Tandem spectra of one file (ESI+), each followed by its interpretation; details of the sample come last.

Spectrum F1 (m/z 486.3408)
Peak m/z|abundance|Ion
291.2014|16|
311.1877|18|
315.1556|472|
333.2310|12|
335.2484|11|
343.1340|44|
353.2056|15|
354.2617|12|
360.1958|19|
415.3215|205|
416.3387|106|
441.3193|1000|C25H45O6+ loss of CH3NO
468.3063|12|
469.3129|60|C26H45O7+ loss of NH3
Result: Ion C26H48NO7+, likely [M+NH4]+ of C26H44O7; structure open. This scan alone may not settle the call. It comes off at 16.8 min.
Chance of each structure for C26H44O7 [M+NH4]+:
  39% CCCCCCCCCc1ccc(OCCOCCOCCOCCOCCC(=O)O)cc1
  61% something else

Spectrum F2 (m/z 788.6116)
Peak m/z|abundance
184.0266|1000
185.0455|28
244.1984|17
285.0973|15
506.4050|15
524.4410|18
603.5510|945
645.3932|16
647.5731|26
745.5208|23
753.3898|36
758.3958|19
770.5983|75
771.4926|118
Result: Best ion formula, uncertain: C44H87NO8P+. This scan alone may not settle the call. It comes off at 16.4 min.

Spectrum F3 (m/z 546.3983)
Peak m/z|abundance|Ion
121.0643|379|C8H9O+
133.0853|1000|
147.0797|164|C10H11O+
149.0954|70|C10H13O+
163.1111|54|C11H15O+
165.0904|492|C10H13O2+
177.1113|188|
191.1060|54|C12H15O2+
209.1163|198|C12H17O3+
247.2045|423|C17H27O+
273.2198|47|C19H29O+
291.2307|702|C19H31O2+
335.2576|50|
403.2303|120|C20H35O8+
Result: [M+NH4]+ of C29H52O8; a weak lead is CCCCCCCCCc1ccc(OCCOCCOCCOCCOCCOCCOCCO)cc1 or something close to it. It comes off at 16.0 min.
Chance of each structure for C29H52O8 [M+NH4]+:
  17% CCCCCCCCCc1ccc(OCCOCCOCCOCCOCCOCCOCCO)cc1
  17% CCCCCCC(C)(C)c1ccc(OCCOCCOCCOCCOCCOCCOCCO)cc1
  66% something else

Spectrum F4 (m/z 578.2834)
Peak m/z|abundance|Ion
93.0692|21|
95.0853|58|C7H11+
109.1005|37|
120.9657|809|
121.1003|20|
135.1168|21|
145.9975|46|C2H6NNaO3P+
164.0077|905|C2H8NNaO4P+
176.9917|43|C3H7NaO5P+
222.9968|81|C4H9NaO7P+
415.2828|645|C26H39O4+
437.2644|1000|C26H38NaO4+
489.2358|425|
535.2409|321|C26H41NaO8P+ loss of C2H5N
Result: Best ion formula, uncertain: C28H46NNaO8P+. It comes off at 16.7 min.

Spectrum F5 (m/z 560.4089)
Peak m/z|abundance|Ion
103.0386|1000|C4H7O3+
121.0643|333|C8H9O+
133.0853|552|
147.0645|84|C6H11O4+
147.0798|113|C10H11O+
165.0903|454|C10H13O2+
177.1114|121|
209.1163|187|C12H17O3+
235.1167|38|
247.2045|160|C17H27O+
261.2202|232|C18H29O+
291.2306|240|C19H31O2+
305.2461|372|C20H33O2+
403.2305|79|C20H35O8+
Result: Best ion formula, uncertain: C30H58NO8+. It comes off at 16.5 min.
Chance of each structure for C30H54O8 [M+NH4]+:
  7% CCCCCCCCCCc1ccc(OCCOCCOCCOCCOCCOCCOCCO)cc1 (in silico)
  3% CCCCCCCC(C)(C)c1ccc(OCCOCCOCCOCCOCCOCCOCCO)cc1 (in silico)
  90% something else

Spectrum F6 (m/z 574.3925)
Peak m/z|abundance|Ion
121.0644|499|C8H9O+
133.0854|896|C6H13O3+
147.0797|221|C10H11O+
165.0905|700|C10H13O2+
167.9789|115|
177.1115|179|C8H17O4+
184.0728|127|C9H12O4+•
205.1066|87|C9H17O5+
209.1163|259|C12H17O3+
247.2045|733|C17H27O+
291.2307|1000|C19H31O2+
403.2302|122|C20H35O8+
463.2202|429|
528.2445|260|
Result: Tentatively CCCCCCCCCc1ccc(OCCOCCOCCOCCOCCOCCOCCC(=O)O)cc1 (C30H52O9, [M+NH4]+). It comes off at 16.0 min.
Chance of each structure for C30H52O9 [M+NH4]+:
  56% CCCCCCCCCc1ccc(OCCOCCOCCOCCOCCOCCOCCC(=O)O)cc1
  4% CCCCCCCCCc1ccc(OCCOCCOCCOCCOCCOCCOCC(=O)OC)cc1
  40% something else

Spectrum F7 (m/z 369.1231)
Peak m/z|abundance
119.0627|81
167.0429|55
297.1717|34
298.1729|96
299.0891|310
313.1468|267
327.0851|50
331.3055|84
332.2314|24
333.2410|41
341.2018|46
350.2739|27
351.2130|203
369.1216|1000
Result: Best ion formula, uncertain: C21H22O4P+. This scan alone may not settle the call. It comes off at 15.7 min.

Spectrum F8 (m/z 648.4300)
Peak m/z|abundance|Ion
191.0271|18|
235.0454|66|
247.1548|19|
279.0750|34|
291.1870|95|
323.0920|18|
335.2126|55|
491.2582|17|
505.2379|81|
587.4391|59|
588.4049|171|
630.4272|102|
631.4000|1000|C33H59O11+ loss of NH3
632.1425|34|
Result: Ion C33H62NO11+, likely [M+NH4]+ of C33H58O11; structure open. This scan alone may not settle the call. It comes off at 15.8 min.
Chance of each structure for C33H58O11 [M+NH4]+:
  17% CCCCCCCCCc1ccc(OCCOCCOCCOCCOCCOCCOCCOCCOCC(=O)O)cc1 (in silico)
  4% CCC(C)CCC(CC)c1ccc(OCCOCCOCCOCCOCCOCCOCCOCCOCC(=O)O)cc1
  79% something else

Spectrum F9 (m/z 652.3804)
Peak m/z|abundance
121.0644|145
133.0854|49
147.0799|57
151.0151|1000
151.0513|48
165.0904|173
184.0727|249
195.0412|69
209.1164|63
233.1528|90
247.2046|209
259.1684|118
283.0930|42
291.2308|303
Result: Small ions: 121.0644 C8H9O+. Formula candidates: C31H59NO11P+ (score 0.26, explains 97%). It comes off at 16.8 min.

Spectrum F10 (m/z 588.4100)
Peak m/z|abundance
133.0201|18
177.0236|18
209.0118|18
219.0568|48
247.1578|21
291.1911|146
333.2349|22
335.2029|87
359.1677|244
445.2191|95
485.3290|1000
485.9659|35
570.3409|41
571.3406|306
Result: Best ion formula, uncertain: C31H58NO9+. This scan alone may not settle the call. It comes off at 16.4 min.

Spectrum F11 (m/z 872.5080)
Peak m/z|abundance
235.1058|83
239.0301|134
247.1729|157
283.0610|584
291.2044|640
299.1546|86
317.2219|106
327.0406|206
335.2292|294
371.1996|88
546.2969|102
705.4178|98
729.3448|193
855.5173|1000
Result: Best ion formula, uncertain: C48H74NO13+. This scan alone may not settle the call. It comes off at 15.7 min.

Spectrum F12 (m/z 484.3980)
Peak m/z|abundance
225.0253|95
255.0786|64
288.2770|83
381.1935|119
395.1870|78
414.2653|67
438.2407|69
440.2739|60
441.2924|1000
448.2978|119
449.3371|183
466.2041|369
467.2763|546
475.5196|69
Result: Best ion formula, uncertain: C28H54NO5+. This scan alone may not settle the call. Much of the strong signal is not assigned to this ion. It comes off at 16.5 min.

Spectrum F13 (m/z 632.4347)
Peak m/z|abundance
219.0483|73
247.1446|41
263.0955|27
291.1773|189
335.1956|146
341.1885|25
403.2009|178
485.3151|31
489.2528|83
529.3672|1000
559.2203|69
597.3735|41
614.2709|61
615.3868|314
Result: Best ion formula, uncertain: C33H62NO10+. This scan alone may not settle the call. Much of the strong signal is not assigned to this ion. It comes off at 16.1 min.

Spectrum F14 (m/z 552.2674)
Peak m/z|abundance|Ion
103.0386|237|C4H7O3+
119.0851|67|C9H11+
120.9657|1000|
133.1006|40|C10H13+
145.9971|47|C2H6NNaO3P+
157.0487|78|C7H9O4+
164.0076|642|C2H8NNaO4P+
176.9917|75|C3H7NaO5P+
203.1786|48|C15H23+
222.9970|100|C4H9NaO7P+
389.2645|69|C22H38NaO4+
411.2486|551|C24H36NaO4+
463.2203|297|
509.2238|42|C24H39NaO8P+ loss of C2H5N
Result: Ion C26H44NNaO8P+, likely [M+Na]+ of C26H44NO8P; structure open. It comes off at 16.2 min.
Chance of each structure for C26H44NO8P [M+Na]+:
  14% CCCCCC=CCC=CCC=CCC=CCCCC(=O)OC(COC=O)COP(=O)(O)OCCN (in silico)
  6% CCCCCC=CCC=CCC=CCC=CCCCC(=O)OCC(COP(=O)(O)OCCN)OC=O (in silico)
  80% something else

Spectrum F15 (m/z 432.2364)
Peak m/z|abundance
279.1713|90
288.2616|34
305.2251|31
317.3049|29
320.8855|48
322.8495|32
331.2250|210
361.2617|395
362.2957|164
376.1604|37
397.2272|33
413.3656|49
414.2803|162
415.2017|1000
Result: Best ion formula, uncertain: C24H34NO6+. This scan alone may not settle the call. It comes off at 16.7 min.

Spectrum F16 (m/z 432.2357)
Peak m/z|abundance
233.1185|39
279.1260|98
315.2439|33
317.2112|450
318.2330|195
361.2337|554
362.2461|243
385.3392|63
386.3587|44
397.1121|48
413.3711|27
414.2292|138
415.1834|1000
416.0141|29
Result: Best ion formula, uncertain: C24H34NO6+. This scan alone may not settle the call. Much of the strong signal is not assigned to this ion. It comes off at 15.7 min.

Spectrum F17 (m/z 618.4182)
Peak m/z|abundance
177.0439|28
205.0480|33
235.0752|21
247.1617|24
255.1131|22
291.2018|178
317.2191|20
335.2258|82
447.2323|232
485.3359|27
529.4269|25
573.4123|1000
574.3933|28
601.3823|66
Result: Composition C32H60NO10+; not identified further. This scan alone may not settle the call. Much of the strong signal is not assigned to this ion. It comes off at 15.8 min.

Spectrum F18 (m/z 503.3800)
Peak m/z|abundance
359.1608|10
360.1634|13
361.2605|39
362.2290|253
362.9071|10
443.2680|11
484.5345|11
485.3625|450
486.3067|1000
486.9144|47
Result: Best ion formula, uncertain: C30H51N2O4+. This scan alone may not settle the call. Much of the strong signal is not assigned to this ion. It comes off at 15.5 min.

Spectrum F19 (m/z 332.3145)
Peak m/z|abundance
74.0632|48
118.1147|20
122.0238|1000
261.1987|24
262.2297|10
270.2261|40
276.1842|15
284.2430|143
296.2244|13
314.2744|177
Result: Composition C19H42NO3+; not identified further. This scan alone may not settle the call. It comes off at 16.2 min.

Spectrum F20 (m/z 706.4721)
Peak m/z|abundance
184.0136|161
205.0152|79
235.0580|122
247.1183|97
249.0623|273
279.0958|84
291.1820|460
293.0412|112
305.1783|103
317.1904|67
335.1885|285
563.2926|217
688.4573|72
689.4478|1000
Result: Best ion formula, uncertain: C36H68NO12+. This scan alone may not settle the call. It comes off at 16.6 min.

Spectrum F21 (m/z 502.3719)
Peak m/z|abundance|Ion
119.0850|69|C9H11+
121.0643|579|C8H9O+
133.0853|1000|
147.0798|156|C10H11O+
149.0957|88|C10H13O+
165.0903|730|C10H13O2+
177.1113|199|
203.1786|75|C15H23+
209.1162|275|C12H17O3+
247.2045|401|C17H27O+
271.1535|66|C14H23O5+
291.2306|719|
359.2047|308|C18H31O7+
361.2718|381|
Result: [M+NH4]+ of C27H48O7; a weak lead is CCCCCCCCCc1ccc(OCCOCCOCCOCCOCCOCCO)cc1 or something close to it. It comes off at 16.1 min.
Chance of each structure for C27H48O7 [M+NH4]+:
  37% CCCCCCCCCc1ccc(OCCOCCOCCOCCOCCOCCO)cc1
  29% CCCCCCC(C)(C)c1ccc(OCCOCCOCCOCCOCCOCCO)cc1
  4% CCC(C)CCC(CC)c1ccc(OCCOCCOCCOCCOCCOCCO)cc1
  30% something else

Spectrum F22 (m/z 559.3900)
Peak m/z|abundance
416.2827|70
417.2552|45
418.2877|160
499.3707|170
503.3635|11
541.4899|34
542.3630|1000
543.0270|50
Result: Neutral losses: NH3 to 542.3630, C2H4O2 to 499.3707. Formula candidates: C33H55N2O3S+ (score 0.15, explains 85%). It comes off at 16.7 min.

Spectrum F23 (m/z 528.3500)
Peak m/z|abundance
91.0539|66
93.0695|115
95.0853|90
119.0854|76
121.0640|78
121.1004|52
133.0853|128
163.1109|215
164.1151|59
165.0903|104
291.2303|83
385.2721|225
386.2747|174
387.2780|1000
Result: Small ions: 133.0853 C6H13O3+, 121.1004 C9H13+, 119.0854 C9H11+, 95.0853 C7H11+, 93.0695 C7H9+, 91.0539 C7H7+. It comes off at 15.3 min.

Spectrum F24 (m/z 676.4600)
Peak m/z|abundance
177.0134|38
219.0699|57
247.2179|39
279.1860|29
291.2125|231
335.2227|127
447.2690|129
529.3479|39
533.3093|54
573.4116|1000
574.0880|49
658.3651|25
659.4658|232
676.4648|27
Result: Composition C35H66NO11+; not identified further. This scan alone may not settle the call. It comes off at 15.8 min.

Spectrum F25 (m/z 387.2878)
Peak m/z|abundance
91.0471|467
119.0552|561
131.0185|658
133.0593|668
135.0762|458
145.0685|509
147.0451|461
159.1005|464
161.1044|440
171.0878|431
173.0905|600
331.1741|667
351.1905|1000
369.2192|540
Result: Composition C25H39O3+; not identified further. This scan alone may not settle the call. Much of the strong signal is not assigned to this ion. It comes off at 16.2 min.

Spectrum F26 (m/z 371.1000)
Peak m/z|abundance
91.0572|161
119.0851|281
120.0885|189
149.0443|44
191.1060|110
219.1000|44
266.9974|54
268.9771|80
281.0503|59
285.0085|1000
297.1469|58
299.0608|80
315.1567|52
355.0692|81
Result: Likely siloxane background ion. This scan alone may not settle the call. It comes off at 15.4 min.

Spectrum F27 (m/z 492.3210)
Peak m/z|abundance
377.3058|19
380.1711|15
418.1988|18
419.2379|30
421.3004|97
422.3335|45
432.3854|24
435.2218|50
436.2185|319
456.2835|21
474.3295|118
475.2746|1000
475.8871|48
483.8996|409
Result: Best ion formula, uncertain: C28H47NO4P+. Another ion of the same compound would help confirm this. Much of the strong signal is not assigned to this ion. It comes off at 16.4 min.

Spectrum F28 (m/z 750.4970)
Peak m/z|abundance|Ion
235.0543|120|
247.1361|142|
249.0576|304|
291.1514|499|
293.0722|134|C10H15NO9+•
305.1717|104|
335.1912|273|
364.2157|288|C28H28+•
387.3301|133|
390.2526|126|C27H34O2+•
392.3351|92|C21H46NO5+
607.3278|156|C29H51O13+
732.4885|151|C38H70NO12+ loss of H2O
733.4731|1000|C38H69O13+ loss of NH3
Result: Composition C38H72NO13+; not identified further. This scan alone may not settle the call. It comes off at 16.3 min.

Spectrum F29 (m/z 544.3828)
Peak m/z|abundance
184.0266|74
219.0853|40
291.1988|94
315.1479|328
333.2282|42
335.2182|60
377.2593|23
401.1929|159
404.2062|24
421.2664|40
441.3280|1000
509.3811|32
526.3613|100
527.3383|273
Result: Best ion formula, uncertain: C29H54NO8+. This scan alone may not settle the call. It comes off at 16.7 min.

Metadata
Organism or sample type: Homo sapiens
Instrument: LTQ Orbitrap Velos
Preparation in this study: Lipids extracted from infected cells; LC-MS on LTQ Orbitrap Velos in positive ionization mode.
Dose: MOI 5
Method: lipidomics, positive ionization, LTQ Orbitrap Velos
Treatment: mock infection
Time: 60 h post-infection
Strain: 2B4
Material: cells
Project: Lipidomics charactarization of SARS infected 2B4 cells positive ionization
Tags: proteomics
Accession: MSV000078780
